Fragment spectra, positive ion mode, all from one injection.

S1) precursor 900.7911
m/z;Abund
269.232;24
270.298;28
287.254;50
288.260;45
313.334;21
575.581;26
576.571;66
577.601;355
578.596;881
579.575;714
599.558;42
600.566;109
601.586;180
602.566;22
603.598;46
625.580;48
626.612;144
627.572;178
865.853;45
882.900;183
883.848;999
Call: Best ion formula, uncertain: C57H104NO6+. The selected precursor is its M+2 isotope peak. tR 27.6 min.

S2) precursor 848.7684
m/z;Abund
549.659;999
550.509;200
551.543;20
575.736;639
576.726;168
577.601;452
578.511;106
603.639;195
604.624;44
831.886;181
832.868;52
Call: Best ion formula, uncertain: C53H102NO6+. A better scan would help confirm this. tR 27.6 min.

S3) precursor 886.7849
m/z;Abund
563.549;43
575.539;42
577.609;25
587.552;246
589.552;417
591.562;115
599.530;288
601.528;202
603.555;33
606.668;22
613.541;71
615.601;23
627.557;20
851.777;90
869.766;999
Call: Fragment formulas: 613.541 C37H73O6+, 575.539 C38H71O3+. Best ion formula, uncertain: C56H104NO6+. tR 27.7 min.

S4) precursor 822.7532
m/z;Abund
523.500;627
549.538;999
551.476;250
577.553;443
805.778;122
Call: Best ion formula, uncertain: C51H100NO6+. tR 27.7 min.

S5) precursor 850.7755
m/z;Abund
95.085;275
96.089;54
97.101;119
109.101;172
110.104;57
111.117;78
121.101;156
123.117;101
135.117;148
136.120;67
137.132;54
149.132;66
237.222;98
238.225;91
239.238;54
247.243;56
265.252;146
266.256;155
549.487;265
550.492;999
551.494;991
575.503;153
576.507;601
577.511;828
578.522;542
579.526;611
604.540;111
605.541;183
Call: Composition C53H102NO6+; not identified further. The selected precursor is its M+2 isotope peak. tR 27.7 min.

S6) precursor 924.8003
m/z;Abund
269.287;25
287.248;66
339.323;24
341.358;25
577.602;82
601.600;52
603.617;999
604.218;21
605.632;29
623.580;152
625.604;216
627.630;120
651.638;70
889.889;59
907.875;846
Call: Best ion formula, uncertain: C59H106NO6+. tR 27.7 min.

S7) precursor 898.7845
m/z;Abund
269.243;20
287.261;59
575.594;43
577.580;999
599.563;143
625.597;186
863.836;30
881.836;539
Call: Best ion formula, uncertain: C57H104NO6+. (p = 0.55). tR 27.7 min.

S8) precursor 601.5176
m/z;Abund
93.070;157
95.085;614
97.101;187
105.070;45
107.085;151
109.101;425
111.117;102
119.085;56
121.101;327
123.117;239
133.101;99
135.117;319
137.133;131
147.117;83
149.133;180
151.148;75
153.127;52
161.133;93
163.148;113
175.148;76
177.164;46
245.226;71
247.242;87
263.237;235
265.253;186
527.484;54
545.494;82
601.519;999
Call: Ion C39H69O4+, likely [M+H-H2O]+ of C39H70O5; structure open. (p = 0.85). tR 27.7 min.

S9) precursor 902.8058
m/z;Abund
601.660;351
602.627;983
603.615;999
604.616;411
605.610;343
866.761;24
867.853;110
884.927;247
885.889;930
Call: Best ion formula, uncertain: C57H106NO6+. The selected precursor is its M+2 isotope peak. tR 27.7 min.

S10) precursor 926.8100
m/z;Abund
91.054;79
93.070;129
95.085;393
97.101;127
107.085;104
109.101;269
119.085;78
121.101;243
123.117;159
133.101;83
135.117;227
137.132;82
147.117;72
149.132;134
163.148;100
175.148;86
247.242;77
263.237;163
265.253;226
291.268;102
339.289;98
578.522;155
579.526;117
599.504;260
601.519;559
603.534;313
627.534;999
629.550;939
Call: Best ion formula, uncertain: C59H106NO6+. tR 27.8 min.

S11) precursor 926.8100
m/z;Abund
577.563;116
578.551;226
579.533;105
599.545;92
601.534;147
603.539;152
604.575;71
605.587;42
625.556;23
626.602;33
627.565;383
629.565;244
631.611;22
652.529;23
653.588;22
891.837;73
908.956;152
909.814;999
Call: Best ion formula, uncertain: C59H106NO6+. The selected precursor is its M+2 isotope peak. tR 27.8 min.

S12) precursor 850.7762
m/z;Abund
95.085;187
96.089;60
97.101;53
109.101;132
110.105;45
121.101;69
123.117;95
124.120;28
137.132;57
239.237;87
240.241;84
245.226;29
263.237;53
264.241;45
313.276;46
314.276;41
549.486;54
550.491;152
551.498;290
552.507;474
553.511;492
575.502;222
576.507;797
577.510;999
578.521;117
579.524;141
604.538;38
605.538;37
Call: Composition C53H102NO6+; not identified further. The selected precursor is its M+2 isotope peak. tR 27.8 min.

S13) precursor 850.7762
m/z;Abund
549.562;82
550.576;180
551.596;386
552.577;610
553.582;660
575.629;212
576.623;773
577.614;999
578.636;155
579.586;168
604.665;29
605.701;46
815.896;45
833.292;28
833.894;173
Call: Best ion formula, uncertain: C53H102NO6+. The selected precursor is its M+2 isotope peak. tR 27.8 min.

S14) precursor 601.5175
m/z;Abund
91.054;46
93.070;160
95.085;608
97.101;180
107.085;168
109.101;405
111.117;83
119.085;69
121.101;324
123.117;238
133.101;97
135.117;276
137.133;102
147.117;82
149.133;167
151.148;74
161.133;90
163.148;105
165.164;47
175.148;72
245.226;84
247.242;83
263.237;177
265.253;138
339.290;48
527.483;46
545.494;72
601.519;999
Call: Ion C39H69O4+, likely [M+H-H2O]+ of C39H70O5; structure open. (p = 0.85). tR 27.9 min.

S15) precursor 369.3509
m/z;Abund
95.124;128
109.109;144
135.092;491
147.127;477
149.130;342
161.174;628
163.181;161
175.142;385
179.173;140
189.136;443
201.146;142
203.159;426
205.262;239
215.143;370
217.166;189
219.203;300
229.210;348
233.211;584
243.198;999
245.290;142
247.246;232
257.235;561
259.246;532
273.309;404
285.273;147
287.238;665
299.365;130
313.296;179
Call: Best ion formula, uncertain: C27H45+. A better scan would help confirm this. Some main peaks are unassigned, so the spectrum may be mixed. tR 27.9 min.

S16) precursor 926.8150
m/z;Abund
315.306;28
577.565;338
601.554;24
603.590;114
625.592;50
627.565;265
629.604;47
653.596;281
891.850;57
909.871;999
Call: Best ion formula, uncertain: C59H108NO6+. Some main peaks are unassigned, so the spectrum may be mixed. tR 28.0 min.

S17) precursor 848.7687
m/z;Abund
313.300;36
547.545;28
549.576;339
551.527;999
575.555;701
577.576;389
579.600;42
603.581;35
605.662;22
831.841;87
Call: Best ion formula, uncertain: C53H102NO6+. tR 28.0 min.

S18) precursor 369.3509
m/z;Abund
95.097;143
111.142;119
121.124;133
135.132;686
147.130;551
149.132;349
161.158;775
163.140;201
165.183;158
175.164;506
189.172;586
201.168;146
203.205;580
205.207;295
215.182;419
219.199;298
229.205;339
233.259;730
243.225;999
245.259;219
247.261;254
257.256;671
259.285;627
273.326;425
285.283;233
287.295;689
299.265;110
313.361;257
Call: Composition C27H45+; not identified further. A better scan would help confirm this. Some main peaks are unassigned, so the spectrum may be mixed. tR 28.1 min.

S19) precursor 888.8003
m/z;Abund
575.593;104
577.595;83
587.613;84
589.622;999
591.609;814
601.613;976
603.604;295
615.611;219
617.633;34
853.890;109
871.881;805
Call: Main product ions: 591.609 C40H79O2+, 587.613 C41H79O+. Best ion formula, uncertain: C56H106NO6+. tR 28.1 min.

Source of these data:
MS platform: LTQ Velos ETD
Run type: pooled QC
Method: LC-MS/MS lipidomics positive mode
Study: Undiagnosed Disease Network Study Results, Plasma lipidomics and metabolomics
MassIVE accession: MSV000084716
